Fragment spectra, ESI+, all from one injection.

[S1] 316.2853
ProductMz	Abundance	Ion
316.2839	100	C18H38NO3+ precursor
298.3100	7
281.2085	1
274.2774	1
268.2978	1
267.2376	2
257.2487	1	C16H33O2+ (C2H5NO lost)
256.9621	2
256.2635	21	C16H34NO+ (C2H4O2 lost)
253.2169	2	C16H29O2+ (C2H9NO lost)
230.2479	2	C14H32NO+ (C4H6O2 lost)
102.0905	1	C5H12NO+
88.0772	2
87.0442	4	C4H7O2+
Identity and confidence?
Ion formula probably C18H38NO3+. This ion alone may not settle the call. Confidence 0.72. It comes off at 119 s.

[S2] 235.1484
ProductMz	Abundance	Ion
220.1257	100	C17H16+•
219.1202	21
205.0972	24
204.0830	5
203.0821	5
190.0804	9
179.1089	35
57.0741	9
Which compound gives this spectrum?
Ion formula probably C18H19+. Possibly formed in the source. Confidence 0.79. It comes off at 111 s.

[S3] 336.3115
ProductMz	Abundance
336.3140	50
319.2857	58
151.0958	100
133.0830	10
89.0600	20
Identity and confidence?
Precursor loses NH3 to 319.2857. By mass alone: 89.0600 C4H9O2+. No confident formula. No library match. It comes off at 109 s.

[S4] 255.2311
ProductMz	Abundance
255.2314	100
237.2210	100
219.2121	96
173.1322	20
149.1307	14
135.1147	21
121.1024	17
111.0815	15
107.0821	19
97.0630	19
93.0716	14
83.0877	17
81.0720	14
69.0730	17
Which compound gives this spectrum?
The ion is C16H31O2+. It comes off at 126 s.

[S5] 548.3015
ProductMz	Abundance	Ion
548.3027	31	C33H42NO6+ precursor
531.2755	100	C33H39O6+ (NH3 lost)
411.1819	12	C24H27O6+
397.2020	21	C24H29O5+
307.1178	8	C16H19O6+
263.1277	20	C15H19O4+
235.1482	4	C18H19+
133.0647	12	C9H9O+
119.0855	48	C9H11+
Best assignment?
Likely formula C33H38O6 ([M+NH4]+, ion C33H42NO6+). Confidence 0.90. It comes off at 128 s.

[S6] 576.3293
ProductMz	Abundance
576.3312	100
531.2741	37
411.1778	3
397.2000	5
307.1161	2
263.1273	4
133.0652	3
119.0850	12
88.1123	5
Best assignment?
By mass alone: 119.0850 C9H11+, 88.1123 C5H14N+. Ranked ion formulas (unconfirmed): C28H51NO9P+, score 0.41. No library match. It comes off at 128 s.

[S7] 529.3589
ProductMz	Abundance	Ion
529.3566	100	C30H49N4O2S+ precursor
408.2926	45	C24H42NO2S+
126.0365	2	C6H8NS+
122.0711	38	C6H8N3+
Which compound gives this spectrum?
Likely formula C30H49N4O2S ([M]+, ion C30H49N4O2S+). Likely class: Diazines. Confidence 0.88. It comes off at 117 s.
Ranked candidates for C30H49N4O2S [M]+: CCCCCCCCC=CCCCCCCCC(=O)OCCc1sc[n+](Cc2cnc(C)nc2N)c1C (in silico), p=14%; other, p=86%

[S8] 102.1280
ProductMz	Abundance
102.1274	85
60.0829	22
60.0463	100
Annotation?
Ion formula probably C6H16N+. Possibly formed in the source. It comes off at 106 s.

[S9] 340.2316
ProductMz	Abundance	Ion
340.2310	100	C19H34NO2S+ precursor
323.2022	4	C19H31O2S+ (NH3 lost)
281.1773	5
205.1940	7	C15H25+
183.1013	5
149.1329	10	C11H17+
137.1300	6
136.0425	23	C4H10NO2S+
121.1016	7	C9H13+
119.0189	3
109.1014	3	C8H13+
95.0857	5	C7H11+
81.0708	19	C6H9+
67.0550	2	C5H7+
Annotation?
[M+H]+ of C19H33NO2S, probably S-[(2E,6E)-farnesyl]-cysteine methyl ester, COC(=O)C(N)CSCC=C(C)CCC=C(C)CCC=C(C)C. Likely class: Prenol lipids. Confidence 0.74. It comes off at 111 s.
Ranked candidates for C19H33NO2S [M+H]+: S-[(2E,6E)-farnesyl]-cysteine methyl ester, COC(=O)C(N)CSCC=C(C)CCC=C(C)CCC=C(C)C, p=74%; other, p=26%

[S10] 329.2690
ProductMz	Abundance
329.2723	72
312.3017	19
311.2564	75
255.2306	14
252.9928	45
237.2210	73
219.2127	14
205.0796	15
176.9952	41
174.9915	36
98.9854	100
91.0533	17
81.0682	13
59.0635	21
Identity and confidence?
No confident formula. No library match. It comes off at 116 s.

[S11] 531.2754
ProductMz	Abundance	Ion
531.2751	100	C33H39O6+ precursor
411.1801	9	C24H27O6+
410.2951	7
409.2956	2
397.2020	9	C24H29O5+
307.1172	5	C16H19O6+
263.1272	5	C15H19O4+
243.1013	2	C15H15O3+
235.1481	3	C18H19+
133.0644	10	C9H9O+
122.0710	6
119.0856	45	C9H11+
What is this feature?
Ion formula probably C33H39O6+. This ion alone may not settle the call. Confidence 0.84. It comes off at 125 s.

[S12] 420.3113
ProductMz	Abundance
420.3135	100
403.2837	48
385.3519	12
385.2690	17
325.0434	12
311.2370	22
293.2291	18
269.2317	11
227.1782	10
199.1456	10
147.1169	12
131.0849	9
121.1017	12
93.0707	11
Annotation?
Ion formula probably C25H42NO4+. It comes off at 127 s.

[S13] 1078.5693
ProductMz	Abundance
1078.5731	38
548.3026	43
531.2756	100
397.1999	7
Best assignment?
Ion formula probably C66H80NO12+. This ion alone may not settle the call. Some main peaks are unassigned, so the spectrum may be mixed. It comes off at 129 s.

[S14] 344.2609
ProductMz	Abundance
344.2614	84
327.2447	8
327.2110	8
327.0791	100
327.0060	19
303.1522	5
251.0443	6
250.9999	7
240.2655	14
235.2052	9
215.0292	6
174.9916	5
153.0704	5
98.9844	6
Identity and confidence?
Ion formula probably C19H38NO2S+. Some main peaks are unassigned, so the spectrum may be mixed. It comes off at 112 s.

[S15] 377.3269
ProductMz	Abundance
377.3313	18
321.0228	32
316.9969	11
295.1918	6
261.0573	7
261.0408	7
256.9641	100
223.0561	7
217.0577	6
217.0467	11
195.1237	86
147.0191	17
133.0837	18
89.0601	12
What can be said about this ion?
Likely formula C21H44O5 ([M+H]+, ion C21H45O5+). It comes off at 129 s.

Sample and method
Organism: Homo sapiens
Genotype: empty vector
Strain: HuH-7_Lok
Dose: 200 uM
Material: cells
Time: 24 hours
Treatment: BSA-oleic acid
Method: positive mode QTOF
Medium: delipidated serum DMEM
Title: Metabolomics Workbench ST000680 - GNPS - Functional genomics study on Non Alcoholic fatty liver disease (NAFLD) - part III
